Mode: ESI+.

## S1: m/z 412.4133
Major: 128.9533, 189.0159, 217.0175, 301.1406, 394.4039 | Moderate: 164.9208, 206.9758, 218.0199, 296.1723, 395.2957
Best ion formula, uncertain: C26H54NO2+. Much of the strong signal is not assigned to this ion. Elutes at 29.8 min.

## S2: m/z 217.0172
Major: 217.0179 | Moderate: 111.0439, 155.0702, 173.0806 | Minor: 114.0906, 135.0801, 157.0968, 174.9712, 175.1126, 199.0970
Small ions: 111.0439 C6H7O2+. No confident formula. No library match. Elutes at 30.1 min.

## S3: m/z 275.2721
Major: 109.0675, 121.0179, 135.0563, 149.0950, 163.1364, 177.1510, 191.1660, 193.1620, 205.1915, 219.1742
The ion is C20H35+. A better scan would help confirm this. Much of the strong signal is not assigned to this ion. Elutes at 30.3 min.

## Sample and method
Sample origin: Homo sapiens
Instrument: LTQ Orbitrap Velos
Method: lipidomics, positive mode
Material: Calu-3 2B4 cells
Time: 18 hours
Treatment: icMERS-CoV infection
Study: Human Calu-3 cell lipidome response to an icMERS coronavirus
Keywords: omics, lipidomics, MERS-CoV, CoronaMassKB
